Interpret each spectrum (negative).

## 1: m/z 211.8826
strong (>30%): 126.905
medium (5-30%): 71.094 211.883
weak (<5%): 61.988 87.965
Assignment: Likely inorganic or metal-containing ion. (p = 0.65). Retention time: 26.8 min. CE 37.

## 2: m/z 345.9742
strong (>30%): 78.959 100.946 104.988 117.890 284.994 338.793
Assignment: Likely inorganic or metal-containing ion. (p = 0.65). Retention time: 26.8 min. CE 37.

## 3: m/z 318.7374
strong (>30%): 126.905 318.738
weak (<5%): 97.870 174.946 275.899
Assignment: Likely inorganic or metal-containing ion. (p = 0.65). Retention time: 26.9 min. CE 37.

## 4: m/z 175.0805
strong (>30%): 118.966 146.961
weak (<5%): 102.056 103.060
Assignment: Likely inorganic or metal-containing ion. (p = 0.80) The spectrum may be mixed. Retention time: 26.9 min. CE 37.

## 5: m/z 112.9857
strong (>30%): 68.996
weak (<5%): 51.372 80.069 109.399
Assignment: Likely Trifluoroacetic acid, O=C(O)C(F)(F)F (C2HF3O2, [M-H]-). (p = 0.71). Retention time: 26.9 min. CE 37.
Possible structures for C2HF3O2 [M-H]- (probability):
- Trifluoroacetic acid, O=C(O)C(F)(F)F 71%
- 2,2-difluoro-2-hydroxyacetyl fluoride, O=C(F)C(O)(F)F 6%
- 3,3,4-trifluorodioxetane, FC1OOC1(F)F 3%
- not listed 20%
Assigned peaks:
- m/z 68.996 CF3-

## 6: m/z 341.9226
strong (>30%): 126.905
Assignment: Likely inorganic or metal-containing ion. (p = 0.65). Retention time: 26.9 min. CE 37.

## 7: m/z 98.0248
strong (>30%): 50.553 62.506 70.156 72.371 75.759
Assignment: Tentative composition C4H4NO2-. This ion alone may not settle the call. Some main peaks are unassigned, so the spectrum may be mixed. Retention time: 27.0 min. CE 37.

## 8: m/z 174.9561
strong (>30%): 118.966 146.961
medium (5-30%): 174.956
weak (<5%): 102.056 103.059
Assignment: Likely inorganic or metal-containing ion. (p = 0.80). Retention time: 27.0 min. CE 37.

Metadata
Organism: Mus musculus
MS platform: Thermo Q Exactive Plus Orbitrap
Study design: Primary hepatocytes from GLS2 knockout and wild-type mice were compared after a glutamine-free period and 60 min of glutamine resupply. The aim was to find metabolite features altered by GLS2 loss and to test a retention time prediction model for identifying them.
Sample metadata: treatment: 5 mM glutamine resupply after glutamine-free medium; genotype: GLS2 knockout; time: 60 min after glutamine; material: primary hepatocytes; chromatography: Other; HILICpak VT50 2D column (150 mm x 2.0 mm, 5 µm particle size, Shodex, Japan)
Data set: GLS2KO vs WT mouse hepatocytes
